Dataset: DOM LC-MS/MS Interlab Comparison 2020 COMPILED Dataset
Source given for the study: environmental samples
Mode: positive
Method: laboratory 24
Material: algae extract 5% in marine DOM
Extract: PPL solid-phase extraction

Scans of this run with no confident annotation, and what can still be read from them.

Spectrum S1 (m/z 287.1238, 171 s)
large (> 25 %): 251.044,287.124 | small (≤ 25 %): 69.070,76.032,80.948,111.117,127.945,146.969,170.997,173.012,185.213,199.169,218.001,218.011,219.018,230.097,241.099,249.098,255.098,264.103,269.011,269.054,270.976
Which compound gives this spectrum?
Losses from the precursor: CH4O to 255.098. Fragments with one fitting formula: 111.117 C8H15+, 69.070 C5H9+.

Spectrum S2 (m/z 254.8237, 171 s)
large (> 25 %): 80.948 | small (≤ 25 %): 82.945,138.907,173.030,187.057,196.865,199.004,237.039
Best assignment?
Reads as inorganic or metal-containing ion.

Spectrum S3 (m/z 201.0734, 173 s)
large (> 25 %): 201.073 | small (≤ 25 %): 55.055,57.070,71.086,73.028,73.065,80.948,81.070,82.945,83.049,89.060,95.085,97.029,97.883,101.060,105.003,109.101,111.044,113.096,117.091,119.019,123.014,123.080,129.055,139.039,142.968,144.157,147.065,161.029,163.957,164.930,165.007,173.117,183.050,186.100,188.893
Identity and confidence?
Ion formula probably C7H14NaO5+.

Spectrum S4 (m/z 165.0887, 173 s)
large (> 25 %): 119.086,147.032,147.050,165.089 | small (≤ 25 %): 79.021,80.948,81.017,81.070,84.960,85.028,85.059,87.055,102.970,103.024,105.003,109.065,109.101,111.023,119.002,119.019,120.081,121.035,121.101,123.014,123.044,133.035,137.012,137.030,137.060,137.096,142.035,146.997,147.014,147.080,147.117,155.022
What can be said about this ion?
Fragments with one fitting formula: 120.081 C8H10N+, 109.101 C8H13+, 85.028 C4H5O2+, 81.070 C6H9+.

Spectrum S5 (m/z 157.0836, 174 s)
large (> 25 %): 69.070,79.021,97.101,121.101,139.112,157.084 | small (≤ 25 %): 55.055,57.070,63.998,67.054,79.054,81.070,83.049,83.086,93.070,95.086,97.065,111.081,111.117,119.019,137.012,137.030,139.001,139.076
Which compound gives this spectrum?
C6H14NaO3+; most likely C6H14O3 as [M+Na]+. No structure assigned. Much of the strong signal is not assigned to this ion.

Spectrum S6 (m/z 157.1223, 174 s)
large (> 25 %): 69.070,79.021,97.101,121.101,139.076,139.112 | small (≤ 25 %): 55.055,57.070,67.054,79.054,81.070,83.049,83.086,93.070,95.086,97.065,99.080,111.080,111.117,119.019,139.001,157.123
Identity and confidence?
C9H17O2+; most likely C9H16O2 as [M+H]+. No structure assigned.
Candidates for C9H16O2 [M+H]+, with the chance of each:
  Delta-nonalactone, CCCCC1CCCC(=O)O1 (0.10)
  something else (0.90)
Fragment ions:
  55.055 C4H7+ (loss of C5H10O2)
  57.070 C4H9+ (loss of C5H8O2)
  67.054 C5H7+ (loss of C4H10O2)
  69.070 C5H9+ (loss of C4H8O2)
  79.054 C6H7+ (loss of C3H10O2)
  81.070 C6H9+ (loss of C3H8O2)
  83.049 C5H7O+ (loss of C4H10O)
  83.086 C6H11+ (loss of C3H6O2)
  93.070 C7H9+ (loss of C2H8O2)
  95.086 C7H11+ (loss of C2H6O2)
  97.065 C6H9O+ (loss of C3H8O)
  97.101 C7H13+ (loss of C2H4O2)
  99.080 C6H11O+ (loss of C3H6O)
  111.080 C7H11O+ (loss of C2H6O)
  111.117 C8H15+ (loss of CH2O2)
  121.101 C9H13+ (loss of 2 H2O)
  139.112 C9H15O+ (loss of H2O)
  157.123 C9H17O2+ (precursor)

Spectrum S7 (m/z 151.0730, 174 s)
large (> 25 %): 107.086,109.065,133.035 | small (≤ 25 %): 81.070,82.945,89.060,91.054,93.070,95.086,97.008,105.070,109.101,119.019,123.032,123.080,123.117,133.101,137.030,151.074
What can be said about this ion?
Fragments with one fitting formula: 109.065 C7H9O+, 95.086 C7H11+, 89.060 C4H9O2+, 81.070 C6H9+.

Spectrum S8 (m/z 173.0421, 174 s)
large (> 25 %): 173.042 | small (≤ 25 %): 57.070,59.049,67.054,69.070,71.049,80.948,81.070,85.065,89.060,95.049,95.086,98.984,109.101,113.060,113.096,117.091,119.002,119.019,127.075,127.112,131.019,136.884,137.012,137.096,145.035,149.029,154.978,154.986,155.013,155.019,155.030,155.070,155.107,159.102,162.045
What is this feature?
Fragments with one fitting formula: 89.060 C4H9O2+, 71.049 C4H7O+, 59.049 C3H7O+.
